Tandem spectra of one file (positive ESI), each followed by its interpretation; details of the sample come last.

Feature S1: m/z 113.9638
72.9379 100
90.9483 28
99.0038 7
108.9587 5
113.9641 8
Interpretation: Probably not a sample metabolite as such: iron adduct ion, FeC2H4NO+.

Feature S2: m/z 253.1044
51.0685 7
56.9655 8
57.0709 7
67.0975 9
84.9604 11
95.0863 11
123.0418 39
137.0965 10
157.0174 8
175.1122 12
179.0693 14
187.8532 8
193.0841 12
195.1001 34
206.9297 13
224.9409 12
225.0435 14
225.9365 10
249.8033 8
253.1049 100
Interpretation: Best ion formula, uncertain: C11H18NaO5+. The call may need more than this one scan.
Fragment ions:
- 253.1049 C11H18NaO5+ (precursor)
- 195.1001 C9H16NaO3+ (loss of C2H2O2)
- 193.0841 C9H14NaO3+ (loss of C2H4O2)
- 179.0693 C8H12NaO3+ (loss of C3H6O2)
- 137.0965 C9H13O+ (loss of C2H5NaO4)
- 123.0418 C5H8NaO2+ (loss of C6H10O3)
- 95.0863 C7H11+ (loss of C4H7NaO5)
- 57.0709 C4H9+ (loss of C7H9NaO5)

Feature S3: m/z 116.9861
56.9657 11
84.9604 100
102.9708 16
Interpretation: Likely inorganic or metal-containing ion.

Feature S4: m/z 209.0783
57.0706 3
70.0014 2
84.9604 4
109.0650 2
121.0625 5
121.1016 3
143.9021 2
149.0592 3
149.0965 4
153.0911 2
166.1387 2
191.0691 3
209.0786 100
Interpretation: Best ion formula, uncertain: C9H14NaO4+. The call may need more than this one scan.
Fragment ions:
- 209.0786 C9H14NaO4+ (precursor)
- 191.0691 C9H12NaO3+ (loss of H2O)
- 149.0592 C9H9O2+ (loss of H5NaO2)
- 121.0625 C6H10NaO+ (loss of C3H4O3)
- 109.0650 C7H9O+ (loss of C2H5NaO3)
- 57.0706 C4H9+ (loss of C5H5NaO4)

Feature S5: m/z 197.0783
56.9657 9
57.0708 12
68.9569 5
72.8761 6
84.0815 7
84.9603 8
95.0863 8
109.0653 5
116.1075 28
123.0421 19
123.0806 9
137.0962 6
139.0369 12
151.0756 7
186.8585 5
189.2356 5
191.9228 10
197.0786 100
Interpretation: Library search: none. No formula scored well.

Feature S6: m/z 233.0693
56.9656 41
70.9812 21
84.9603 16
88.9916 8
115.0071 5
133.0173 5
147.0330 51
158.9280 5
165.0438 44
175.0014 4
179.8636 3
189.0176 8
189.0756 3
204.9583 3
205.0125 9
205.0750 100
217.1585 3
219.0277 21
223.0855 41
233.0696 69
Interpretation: Probably not a sample metabolite as such: calcium adduct ion, CaC8H17O5+.

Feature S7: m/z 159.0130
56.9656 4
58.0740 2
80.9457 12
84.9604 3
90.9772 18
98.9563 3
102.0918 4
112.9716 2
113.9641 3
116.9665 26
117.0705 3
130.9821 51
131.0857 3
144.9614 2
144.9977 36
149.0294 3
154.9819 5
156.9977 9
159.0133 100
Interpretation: Likely inorganic or metal-containing ion.

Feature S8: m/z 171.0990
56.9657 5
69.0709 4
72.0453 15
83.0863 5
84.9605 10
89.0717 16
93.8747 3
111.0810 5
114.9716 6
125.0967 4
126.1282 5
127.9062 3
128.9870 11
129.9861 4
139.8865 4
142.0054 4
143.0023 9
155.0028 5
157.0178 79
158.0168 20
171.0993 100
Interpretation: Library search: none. No formula scored well.

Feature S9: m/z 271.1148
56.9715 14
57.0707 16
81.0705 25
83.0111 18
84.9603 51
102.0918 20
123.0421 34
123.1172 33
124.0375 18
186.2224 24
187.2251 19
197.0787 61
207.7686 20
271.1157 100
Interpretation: Best ion formula, uncertain: C11H20NaO6+. The call may need more than this one scan.
Fragment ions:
- 271.1157 C11H20NaO6+ (precursor)
- 197.0787 C8H14NaO4+ (loss of C3H6O2)
- 123.1172 C9H15+ (loss of C2H5NaO6)
- 123.0421 C5H8NaO2+ (loss of C6H12O4)
- 83.0111 C2H4NaO2+ (loss of C9H16O4)
- 81.0705 C6H9+ (loss of C5H11NaO6)
- 57.0707 C4H9+

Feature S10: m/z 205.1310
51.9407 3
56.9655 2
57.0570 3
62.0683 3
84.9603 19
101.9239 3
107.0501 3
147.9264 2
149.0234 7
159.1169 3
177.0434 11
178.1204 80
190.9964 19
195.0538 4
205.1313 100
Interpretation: Best ion formula, uncertain: C10H18N2NaO+.
Fragment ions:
- 205.1313 C10H18N2NaO+ (precursor)
- 178.1204 C9H17NNaO+ (loss of HCN)

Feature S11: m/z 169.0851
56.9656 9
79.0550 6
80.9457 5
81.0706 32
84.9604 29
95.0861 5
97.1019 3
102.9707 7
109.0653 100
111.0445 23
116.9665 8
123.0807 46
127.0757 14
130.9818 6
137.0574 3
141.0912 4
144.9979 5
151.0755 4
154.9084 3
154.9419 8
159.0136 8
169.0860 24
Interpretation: Ion C9H13O3+, likely [M+H]+ of C9H12O3; structure open.
Structure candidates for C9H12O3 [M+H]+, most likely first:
- 3-methyl-2-(3-oxobutyl)-2H-furan-5-one, CC(=O)CCC1OC(=O)C=C1C, p=18%
- 3,5-dimethyl-5-(2-oxopropyl)furan-2-one, CC(=O)CC1(C)C=C(C)C(=O)O1, p=14%
- CC(=O)CCC1=C(C)COC1=O (in silico), p=7%
- CC(=O)CC1OC(=O)C(C)=C1C (in silico), p=3%
- none of these, p=58%
Fragment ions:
- 169.0860 C9H13O3+ (precursor)
- 151.0755 C9H11O2+ (loss of H2O)
- 141.0912 C8H13O2+ (loss of CO)
- 127.0757 C7H11O2+ (loss of C2H2O)
- 123.0807 C8H11O+ (loss of CH2O2)
- 111.0445 C6H7O2+ (loss of C3H6O)
- 109.0653 C7H9O+ (loss of C2H4O2)
- 95.0861 C7H11+ (loss of C2H2O3)
- 81.0706 C6H9+ (loss of C3H4O3)
- 79.0550 C6H7+ (loss of C3H6O3)

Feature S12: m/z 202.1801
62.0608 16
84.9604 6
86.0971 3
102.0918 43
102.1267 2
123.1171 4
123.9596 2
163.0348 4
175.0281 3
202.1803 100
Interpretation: Likely 4-Hydroxy-1-(2-hydroxyethyl)-2,2,6,6-tetramethylpiperidine, CC1(C)CC(O)CC(C)(C)N1CCO (C11H23NO2, [M+H]+). Likely class: Piperidines.
Structure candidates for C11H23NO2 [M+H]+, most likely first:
- 4-Hydroxy-1-(2-hydroxyethyl)-2,2,6,6-tetramethylpiperidine, CC1(C)CC(O)CC(C)(C)N1CCO, p=76%
- 1-(2-hydroxyethyl)-2,2,5,6-tetramethylpiperidin-4-ol, CC1C(O)CC(C)(C)N(CCO)C1C, p=4%
- 1-(2-hydroxyethyl)-2,2,5,5-tetramethylpiperidin-4-ol, CC1(C)CN(CCO)C(C)(C)CC1O, p=4%
- none of these, p=16%
Fragment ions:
- 202.1803 C11H24NO2+ (precursor)
- 123.1171 C9H15+ (loss of C2H9NO2)
- 102.0918 C5H12NO+ (loss of C6H12O)
- 86.0971 C5H12N+ (loss of C6H12O2)
- 62.0608 C2H8NO+ (loss of C9H16O)

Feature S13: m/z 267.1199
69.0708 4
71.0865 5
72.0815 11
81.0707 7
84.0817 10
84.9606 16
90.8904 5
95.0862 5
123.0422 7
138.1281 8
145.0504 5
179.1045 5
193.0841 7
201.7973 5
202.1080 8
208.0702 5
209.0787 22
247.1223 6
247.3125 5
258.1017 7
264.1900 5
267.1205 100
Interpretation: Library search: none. No formula scored well. Low-mass fragments fit 145.0504 C6H9O4+, 95.0862 C7H11+.

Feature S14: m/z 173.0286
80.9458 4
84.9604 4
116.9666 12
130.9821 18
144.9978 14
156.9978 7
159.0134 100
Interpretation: Probably not a sample metabolite as such: magnesium adduct ion, MgC4H6N4ONa+.

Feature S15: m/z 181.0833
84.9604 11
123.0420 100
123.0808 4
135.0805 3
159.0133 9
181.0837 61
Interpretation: Best ion formula, uncertain: C8H14NaO3+.
Structure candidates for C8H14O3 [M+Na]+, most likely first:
- 1-hydroxypropyl 2-methylbut-2-enoate, CC=C(C)C(=O)OC(O)CC, p=27%
- 4-hydroxy-4-methylheptane-2,6-dione, CC(=O)CC(C)(O)CC(C)=O, p=9%
- 1-hydroxypropyl 3-methylbut-2-enoate, CCC(O)OC(=O)C=C(C)C, p=7%
- 6-hydroxy-6-methylheptane-2,4-dione, CC(=O)CC(=O)CC(C)(C)O, p=6%
- none of these, p=51%
Fragment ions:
- 181.0837 C8H14NaO3+ (precursor)
- 123.0808 C8H11O+ (loss of H3NaO2)
- 123.0420 C5H8NaO2+ (loss of C3H6O)

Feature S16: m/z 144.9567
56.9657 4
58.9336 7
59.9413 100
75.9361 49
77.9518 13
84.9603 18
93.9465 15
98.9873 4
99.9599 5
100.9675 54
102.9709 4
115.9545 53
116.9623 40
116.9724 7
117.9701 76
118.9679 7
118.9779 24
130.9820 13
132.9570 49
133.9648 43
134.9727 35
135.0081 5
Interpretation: Likely inorganic or metal-containing ion.

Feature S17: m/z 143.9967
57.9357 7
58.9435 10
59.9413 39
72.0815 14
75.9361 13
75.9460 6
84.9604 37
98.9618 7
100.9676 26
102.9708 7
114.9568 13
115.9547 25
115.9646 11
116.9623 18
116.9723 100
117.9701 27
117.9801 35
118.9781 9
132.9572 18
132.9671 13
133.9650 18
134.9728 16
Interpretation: Likely inorganic or metal-containing ion.

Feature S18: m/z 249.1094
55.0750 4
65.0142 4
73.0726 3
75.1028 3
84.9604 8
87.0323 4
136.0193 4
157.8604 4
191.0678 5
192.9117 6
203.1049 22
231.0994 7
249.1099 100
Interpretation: Best ion formula, uncertain: C12H18NaO4+. The call may need more than this one scan.

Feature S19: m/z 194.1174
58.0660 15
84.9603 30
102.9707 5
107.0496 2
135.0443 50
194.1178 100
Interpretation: [M]+ of C11H16NO2; best candidate, uncertain: (4-carboxyphenyl)methyl-trimethylazanium, C[N+](C)(C)Cc1ccc(C(=O)O)cc1.
Structure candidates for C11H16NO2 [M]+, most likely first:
- (4-carboxyphenyl)methyl-trimethylazanium, C[N+](C)(C)Cc1ccc(C(=O)O)cc1, p=53%
- (3-carboxyphenyl)methyl-trimethylazanium, C[N+](C)(C)Cc1cccc(C(=O)O)c1, p=5%
- none of these, p=42%
Fragment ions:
- 194.1178 C11H16NO2+ (precursor)
- 135.0443 C8H7O2+ (loss of C3H9N)
- 107.0496 C7H7O+ (loss of C4H9NO)
- 58.0660 C3H8N+ (loss of C8H8O2)

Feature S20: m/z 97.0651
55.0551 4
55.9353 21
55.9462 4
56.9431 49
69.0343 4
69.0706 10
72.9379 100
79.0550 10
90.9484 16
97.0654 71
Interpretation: Best ion formula, uncertain: C6H9O+. The call may need more than this one scan. Much of the strong signal is not assigned to this ion.

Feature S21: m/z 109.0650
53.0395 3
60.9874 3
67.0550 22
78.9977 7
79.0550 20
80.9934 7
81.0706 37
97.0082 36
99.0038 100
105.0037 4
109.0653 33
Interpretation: The ion is C7H9O+. Much of the strong signal is not assigned to this ion.

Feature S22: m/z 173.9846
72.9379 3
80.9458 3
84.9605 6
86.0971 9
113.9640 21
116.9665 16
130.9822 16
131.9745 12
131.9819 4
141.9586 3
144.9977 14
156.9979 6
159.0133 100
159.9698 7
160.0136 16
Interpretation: Likely inorganic or metal-containing ion.

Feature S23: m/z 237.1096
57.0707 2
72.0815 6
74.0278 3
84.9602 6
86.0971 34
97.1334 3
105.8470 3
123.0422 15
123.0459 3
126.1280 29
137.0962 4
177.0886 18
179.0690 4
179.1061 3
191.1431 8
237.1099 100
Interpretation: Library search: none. No formula scored well. Neutral losses: C2H4O2 to 177.0886. Low-mass fragments fit 137.0962 C9H13O+.

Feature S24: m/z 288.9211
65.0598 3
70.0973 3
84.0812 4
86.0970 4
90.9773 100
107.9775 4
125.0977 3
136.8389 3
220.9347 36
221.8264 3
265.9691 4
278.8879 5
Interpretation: Likely inorganic or metal-containing ion.

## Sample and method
Instrument: Q Exactive
Preparation in this study: Chemical standards in a 96-well plate, analysed by LC-MS/MS on a Q Exactive, positive mode (p).
Method: Q Exactive, positive mode, LC-MS/MS
Run type: standard
Title: MSMS-Chooser - GNPS00006
